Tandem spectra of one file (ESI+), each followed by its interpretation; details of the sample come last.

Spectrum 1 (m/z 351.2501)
113.9060|63;
127.1120|160 = C8H15O+;
171.1278|72;
185.1540|999 = C11H21O2+ (C8H15NaO2 lost);
227.8932|76;
245.2412|62;
305.7607|69;
341.2734|74;
351.2505|825 = precursor
Call: Tentatively 2-octanoyloxypropyl octanoate, CCCCCCCC(=O)OCC(C)OC(=O)CCCCCCC (C19H36O4, [M+Na]+). Estimated probability 0.53. Observed at 1291 s.
Possible structures for C19H36O4 [M+Na]+ (probability): 0.53 2-octanoyloxypropyl octanoate, CCCCCCCC(=O)OCC(C)OC(=O)CCCCCCC; 0.47 none of these

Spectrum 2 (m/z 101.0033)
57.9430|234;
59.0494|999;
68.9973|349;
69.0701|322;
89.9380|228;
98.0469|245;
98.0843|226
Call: The ion is C2H6NaOS+. Another ion of the same compound would help confirm this. Observed at 1285 s.

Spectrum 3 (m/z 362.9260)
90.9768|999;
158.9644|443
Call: Reads as inorganic or metal-containing ion. Estimated probability 0.65. Observed at 1287 s.

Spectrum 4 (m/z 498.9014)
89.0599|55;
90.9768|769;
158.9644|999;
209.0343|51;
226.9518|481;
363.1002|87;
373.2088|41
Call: Probably not a sample metabolite as such: salt cluster ion, C7H3O10F6Na6+. Estimated probability 0.96. Observed at 1284 s.

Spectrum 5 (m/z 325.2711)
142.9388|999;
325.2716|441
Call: The ion is C18H38NaO3+. Another ion of the same compound would help confirm this. Much of the strong signal is not assigned to this ion. Observed at 1292 s.

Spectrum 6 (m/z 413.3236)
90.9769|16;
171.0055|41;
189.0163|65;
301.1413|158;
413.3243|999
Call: Tentative composition C22H46NaO5+. Another ion of the same compound would help confirm this. Observed at 1288 s.

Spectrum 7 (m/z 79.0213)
61.0109|224 = C2H5S+ (H2O lost);
62.0187|51;
63.9979|650;
79.0213|999 = precursor
Call: Best structure, with high confidence: Dimethyl sulfoxide, C[S+](C)[O-] (C2H6OS, [M+H]+). Estimated probability 0.90. Observed at 1287 s.
Possible structures for C2H6OS [M+H]+ (probability): 0.90 Dimethyl sulfoxide, C[S+](C)[O-]; 0.10 none of these

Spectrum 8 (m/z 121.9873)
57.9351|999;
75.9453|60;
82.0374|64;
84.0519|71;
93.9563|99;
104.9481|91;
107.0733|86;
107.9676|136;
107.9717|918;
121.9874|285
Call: Reads as inorganic or metal-containing ion. Estimated probability 0.80. Observed at 1289 s.

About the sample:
MS platform: Q Exactive HF
Study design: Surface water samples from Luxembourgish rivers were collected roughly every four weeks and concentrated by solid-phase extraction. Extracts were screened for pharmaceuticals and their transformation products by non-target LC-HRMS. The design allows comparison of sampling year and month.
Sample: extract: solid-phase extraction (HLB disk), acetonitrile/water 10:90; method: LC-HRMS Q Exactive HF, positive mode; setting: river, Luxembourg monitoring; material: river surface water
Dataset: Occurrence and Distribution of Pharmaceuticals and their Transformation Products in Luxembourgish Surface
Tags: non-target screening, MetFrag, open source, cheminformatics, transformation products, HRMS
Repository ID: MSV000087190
